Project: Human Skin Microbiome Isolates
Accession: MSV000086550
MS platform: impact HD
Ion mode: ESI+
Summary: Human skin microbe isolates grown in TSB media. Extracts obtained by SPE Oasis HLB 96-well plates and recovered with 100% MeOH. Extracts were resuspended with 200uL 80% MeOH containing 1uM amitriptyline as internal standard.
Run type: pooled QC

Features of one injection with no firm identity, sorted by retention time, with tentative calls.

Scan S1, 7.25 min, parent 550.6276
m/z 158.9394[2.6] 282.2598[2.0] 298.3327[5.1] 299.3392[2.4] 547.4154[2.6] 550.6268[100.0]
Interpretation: Reads as inorganic or metal-containing ion. A better scan would help confirm this.

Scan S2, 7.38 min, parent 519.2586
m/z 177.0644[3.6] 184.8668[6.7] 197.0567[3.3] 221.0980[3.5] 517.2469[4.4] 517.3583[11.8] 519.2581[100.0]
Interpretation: Ion formula probably C27H34F3N4O3+. A better scan would help confirm this.

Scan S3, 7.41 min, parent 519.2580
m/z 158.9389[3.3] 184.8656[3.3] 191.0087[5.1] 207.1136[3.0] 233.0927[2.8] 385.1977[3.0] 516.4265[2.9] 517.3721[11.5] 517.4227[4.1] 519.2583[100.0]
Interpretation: Ion formula probably C27H34F3N4O3+. A better scan would help confirm this.

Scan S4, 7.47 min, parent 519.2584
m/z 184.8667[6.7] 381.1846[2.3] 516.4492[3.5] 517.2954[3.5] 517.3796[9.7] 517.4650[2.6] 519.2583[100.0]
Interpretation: Ion formula probably C27H34F3N4O3+. A better scan would help confirm this.

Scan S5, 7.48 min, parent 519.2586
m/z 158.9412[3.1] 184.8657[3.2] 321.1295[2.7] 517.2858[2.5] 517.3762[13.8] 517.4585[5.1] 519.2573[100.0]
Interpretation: Ion formula probably C27H34F3N4O3+. A better scan would help confirm this.

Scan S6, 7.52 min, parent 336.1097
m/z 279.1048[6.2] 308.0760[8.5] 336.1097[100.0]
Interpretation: Ion formula probably C17H14N5O3+. A better scan would help confirm this.

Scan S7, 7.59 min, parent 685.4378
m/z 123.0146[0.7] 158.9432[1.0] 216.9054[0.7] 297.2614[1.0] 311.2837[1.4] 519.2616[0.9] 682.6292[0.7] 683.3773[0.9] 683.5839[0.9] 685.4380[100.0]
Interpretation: Ion formula probably C42H63NaO4P+. Another ion of the same compound would help confirm this.

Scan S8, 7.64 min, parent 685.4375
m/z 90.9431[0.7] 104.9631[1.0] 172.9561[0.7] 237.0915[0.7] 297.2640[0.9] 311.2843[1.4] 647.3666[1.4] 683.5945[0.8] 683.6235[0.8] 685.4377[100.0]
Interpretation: Composition C42H63NaO4P+; not identified further. Another ion of the same compound would help confirm this.

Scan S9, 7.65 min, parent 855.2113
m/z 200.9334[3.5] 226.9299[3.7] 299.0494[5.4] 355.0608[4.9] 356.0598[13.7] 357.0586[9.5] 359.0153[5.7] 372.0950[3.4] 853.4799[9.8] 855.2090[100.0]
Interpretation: Ion formula probably C42H40NaO18+. A better scan would help confirm this.
Annotated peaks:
357.0586 C16H14NaO8+
855.2090 C42H40NaO18+ (precursor)

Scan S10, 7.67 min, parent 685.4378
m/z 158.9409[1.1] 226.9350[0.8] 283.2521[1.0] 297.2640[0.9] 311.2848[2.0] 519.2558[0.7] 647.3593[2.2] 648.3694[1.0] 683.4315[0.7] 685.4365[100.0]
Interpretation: Composition C42H63NaO4P+; not identified further. Another ion of the same compound would help confirm this.

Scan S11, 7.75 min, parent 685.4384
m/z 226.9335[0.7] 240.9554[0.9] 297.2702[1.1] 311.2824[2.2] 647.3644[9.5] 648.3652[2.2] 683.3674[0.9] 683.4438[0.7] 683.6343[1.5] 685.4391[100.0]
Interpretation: Ion formula probably C42H63NaO4P+. Another ion of the same compound would help confirm this.

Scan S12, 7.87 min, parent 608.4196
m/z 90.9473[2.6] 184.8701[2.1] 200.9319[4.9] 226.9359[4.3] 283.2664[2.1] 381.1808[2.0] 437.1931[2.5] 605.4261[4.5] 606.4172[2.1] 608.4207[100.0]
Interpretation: Ion formula probably C31H64NO6P2+. A better scan would help confirm this.

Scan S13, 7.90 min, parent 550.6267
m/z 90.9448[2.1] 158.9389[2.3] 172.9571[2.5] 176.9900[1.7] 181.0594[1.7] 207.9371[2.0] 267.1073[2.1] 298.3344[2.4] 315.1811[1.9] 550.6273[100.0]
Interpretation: Reads as inorganic or metal-containing ion. A better scan would help confirm this.

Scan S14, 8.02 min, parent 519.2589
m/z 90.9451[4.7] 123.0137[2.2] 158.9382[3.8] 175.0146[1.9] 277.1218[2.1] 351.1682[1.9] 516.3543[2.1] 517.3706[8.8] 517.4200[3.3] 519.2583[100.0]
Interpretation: Ion formula probably C27H34F3N4O3+.

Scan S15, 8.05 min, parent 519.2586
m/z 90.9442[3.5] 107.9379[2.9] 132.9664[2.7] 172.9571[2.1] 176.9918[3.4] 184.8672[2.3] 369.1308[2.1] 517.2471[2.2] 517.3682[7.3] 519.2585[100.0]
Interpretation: Ion formula probably C27H34F3N4O3+. A better scan would help confirm this.
